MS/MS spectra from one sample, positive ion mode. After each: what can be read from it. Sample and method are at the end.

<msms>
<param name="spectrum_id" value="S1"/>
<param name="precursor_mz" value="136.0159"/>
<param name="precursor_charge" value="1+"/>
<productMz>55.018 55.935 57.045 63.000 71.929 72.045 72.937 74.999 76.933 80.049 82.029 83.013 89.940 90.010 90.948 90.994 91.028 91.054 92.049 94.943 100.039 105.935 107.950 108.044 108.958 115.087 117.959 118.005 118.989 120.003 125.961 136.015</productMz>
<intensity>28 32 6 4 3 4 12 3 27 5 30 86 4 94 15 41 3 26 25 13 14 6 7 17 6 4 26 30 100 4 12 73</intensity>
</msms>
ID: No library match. Tentative formulas, best first: C3H7NO3P+ 0.49; C4H7ClNO2+ 0.17. Losses from the precursor: NH3 to 118.989, H2O to 118.005, CH3NO to 90.994, CH2O2 to 90.010. Low-mass fragments fit 100.039 C4H6NO2+, 83.013 C4H3O2+, 57.045 C2H5N2+, 55.018 C3H3O+. Observed at 424 s.

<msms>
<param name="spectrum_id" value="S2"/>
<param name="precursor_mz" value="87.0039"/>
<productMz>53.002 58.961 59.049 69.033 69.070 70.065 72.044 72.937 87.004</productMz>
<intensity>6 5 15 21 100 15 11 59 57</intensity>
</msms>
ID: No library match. Formula: undetermined. Observed at 427 s.

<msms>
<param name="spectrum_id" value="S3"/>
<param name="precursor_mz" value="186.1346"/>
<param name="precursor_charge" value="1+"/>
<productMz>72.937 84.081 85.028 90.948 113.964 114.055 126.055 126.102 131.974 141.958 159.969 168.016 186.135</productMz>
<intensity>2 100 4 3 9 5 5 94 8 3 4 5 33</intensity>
<annotation>"" "C5H10N+" "" "" "" "" "" "C6H12N3+" "" "" "" "" "precursor"</annotation>
</msms>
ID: Ion formula probably C7H16N5O+. Observed at 424 s.

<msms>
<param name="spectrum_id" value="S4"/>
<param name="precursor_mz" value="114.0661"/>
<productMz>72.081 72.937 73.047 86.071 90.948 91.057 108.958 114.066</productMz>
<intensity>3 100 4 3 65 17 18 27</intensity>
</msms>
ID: Ion formula probably C4H8N3O+. Possibly formed in the source. Some main peaks are unassigned, so the spectrum may be mixed. Observed at 422 s.

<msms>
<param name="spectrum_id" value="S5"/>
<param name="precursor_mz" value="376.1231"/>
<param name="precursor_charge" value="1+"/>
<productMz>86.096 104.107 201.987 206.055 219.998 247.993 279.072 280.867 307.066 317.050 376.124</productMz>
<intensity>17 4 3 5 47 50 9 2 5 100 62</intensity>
<annotation>"C5H12N+" "" "" "" "" "" "C10H15O9+" "" "C11H15O10+" "C12H13O10+" "precursor"</annotation>
</msms>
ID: Ion formula probably C15H22NO10+. Another ion of the same compound would help confirm this. Observed at 420 s.

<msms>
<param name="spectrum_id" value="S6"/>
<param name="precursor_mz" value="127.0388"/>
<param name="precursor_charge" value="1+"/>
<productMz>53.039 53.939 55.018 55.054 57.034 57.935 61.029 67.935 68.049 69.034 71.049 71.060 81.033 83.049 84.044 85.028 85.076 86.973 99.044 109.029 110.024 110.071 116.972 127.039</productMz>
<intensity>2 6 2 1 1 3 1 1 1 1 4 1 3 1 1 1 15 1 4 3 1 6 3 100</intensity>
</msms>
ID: Composition C6H7O3+; not identified further. Observed at 421 s.

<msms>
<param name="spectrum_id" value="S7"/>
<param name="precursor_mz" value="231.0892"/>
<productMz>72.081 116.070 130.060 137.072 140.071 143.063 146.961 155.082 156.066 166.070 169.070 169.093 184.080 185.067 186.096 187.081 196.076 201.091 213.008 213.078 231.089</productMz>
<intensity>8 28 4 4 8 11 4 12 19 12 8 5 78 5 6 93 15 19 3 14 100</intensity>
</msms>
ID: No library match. Formula: undetermined. Losses from the precursor: H2O to 213.078. Low-mass fragments fit 155.082 C7H11N2O2+, 116.070 C5H10NO2+, 72.081 C4H10N+. Observed at 426 s.

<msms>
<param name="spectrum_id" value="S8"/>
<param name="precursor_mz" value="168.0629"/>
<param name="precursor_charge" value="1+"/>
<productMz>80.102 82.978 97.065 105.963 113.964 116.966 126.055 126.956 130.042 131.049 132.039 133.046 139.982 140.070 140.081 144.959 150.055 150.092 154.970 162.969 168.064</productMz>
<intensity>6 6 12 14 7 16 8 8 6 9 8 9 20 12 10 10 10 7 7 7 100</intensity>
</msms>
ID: Ion formula probably C6H11NNaO3+. Another ion of the same compound would help confirm this. Observed at 421 s.

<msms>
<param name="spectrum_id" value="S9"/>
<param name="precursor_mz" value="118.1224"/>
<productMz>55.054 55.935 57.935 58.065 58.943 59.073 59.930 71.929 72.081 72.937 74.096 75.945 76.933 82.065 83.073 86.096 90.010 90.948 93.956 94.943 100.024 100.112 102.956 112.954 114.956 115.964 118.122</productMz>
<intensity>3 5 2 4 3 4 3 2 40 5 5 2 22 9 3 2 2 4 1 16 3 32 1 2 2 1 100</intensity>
<annotation>"C4H7+" "" "" "C3H8N+" "" "" "" "" "C4H10N+" "" "C4H12N+" "" "" "" "" "C5H12N+" "" "" "" "" "" "C6H14N+" "" "" "" "" "precursor"</annotation>
</msms>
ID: C6H16NO+; most likely C6H15NO as [M+H]+. No structure assigned. Observed at 420 s.
Candidates for C6H15NO [M+H]+, with the chance of each: N,N-Diethylethanolamine, CCN(CC)CCO 0.18; not listed 0.82

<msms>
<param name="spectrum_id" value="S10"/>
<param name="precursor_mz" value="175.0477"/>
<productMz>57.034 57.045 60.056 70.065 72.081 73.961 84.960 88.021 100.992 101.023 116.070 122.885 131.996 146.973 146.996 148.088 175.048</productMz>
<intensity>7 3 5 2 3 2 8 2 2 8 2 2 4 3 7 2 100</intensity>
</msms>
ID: Ion formula probably C7H8N2NaO2+. Another ion of the same compound would help confirm this. Observed at 422 s.

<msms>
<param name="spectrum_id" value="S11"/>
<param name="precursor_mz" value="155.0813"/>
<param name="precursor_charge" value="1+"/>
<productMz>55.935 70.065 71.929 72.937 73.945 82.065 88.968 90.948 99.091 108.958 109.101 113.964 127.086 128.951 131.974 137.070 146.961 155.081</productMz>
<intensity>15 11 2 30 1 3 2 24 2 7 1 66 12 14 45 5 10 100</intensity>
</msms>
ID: Composition C7H11N2O2+; not identified further. Some main peaks are unassigned, so the spectrum may be mixed. Observed at 427 s.

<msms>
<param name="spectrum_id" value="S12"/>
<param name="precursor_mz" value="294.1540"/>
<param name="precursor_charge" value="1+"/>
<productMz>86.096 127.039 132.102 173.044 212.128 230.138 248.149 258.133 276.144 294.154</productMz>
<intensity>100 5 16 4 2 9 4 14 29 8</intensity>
<annotation>"C5H12N+" "C6H7O3+" "C6H14NO2+" "" "" "C11H20NO4+" "C11H22NO5+" "C12H20NO5+" "C12H22NO6+" "precursor"</annotation>
</msms>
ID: Tentatively CC(C)CC(N)C(=O)OCC(O)C(O)C(O)C(O)C=O or a related isomer (C12H23NO7, [M+H]+). Observed at 422 s.
Candidates for C12H23NO7 [M+H]+, with the chance of each: CC(C)CC(N)C(=O)OCC(O)C(O)C(O)C(O)C=O 0.56; CC(C)CC(N)C(=O)OCC1OC(O)C(O)C(O)C1O 0.05; CC(C)CC(N)C(=O)OC1C(O)OC(CO)C(O)C1O 0.04; CCC(C)C(N)C(=O)OCC(O)C(O)C(O)C(O)C=O 0.03; CC(C)CC(N)C(=O)OC(C=O)C(O)C(O)C(O)CO 0.03; not listed 0.29

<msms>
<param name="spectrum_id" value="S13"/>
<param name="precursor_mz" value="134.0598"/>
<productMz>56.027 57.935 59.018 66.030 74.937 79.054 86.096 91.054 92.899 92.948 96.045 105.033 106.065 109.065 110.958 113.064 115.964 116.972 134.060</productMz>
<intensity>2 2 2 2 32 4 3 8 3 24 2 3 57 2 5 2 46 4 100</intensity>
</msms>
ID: Composition C8H8NO+; not identified further. Observed at 425 s.

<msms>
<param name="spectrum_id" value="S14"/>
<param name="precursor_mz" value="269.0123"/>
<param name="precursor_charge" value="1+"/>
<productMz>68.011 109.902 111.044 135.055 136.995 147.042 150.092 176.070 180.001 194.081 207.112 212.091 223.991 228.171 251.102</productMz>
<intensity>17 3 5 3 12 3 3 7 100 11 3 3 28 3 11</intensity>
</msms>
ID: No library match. Tentative formulas, best first: C6H6N4NaO7+ 0.21. Losses from the precursor: CH3NO to 223.991. Low-mass fragments fit 111.044 C6H7O2+. Observed at 424 s.

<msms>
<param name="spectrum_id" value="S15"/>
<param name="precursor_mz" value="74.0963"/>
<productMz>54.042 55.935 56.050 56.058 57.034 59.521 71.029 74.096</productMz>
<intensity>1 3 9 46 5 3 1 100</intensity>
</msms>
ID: Ion formula probably C4H12N+. Observed at 425 s.

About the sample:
Sample origin: Homo sapiens
Material: serum (reference material SRM 971)
Method: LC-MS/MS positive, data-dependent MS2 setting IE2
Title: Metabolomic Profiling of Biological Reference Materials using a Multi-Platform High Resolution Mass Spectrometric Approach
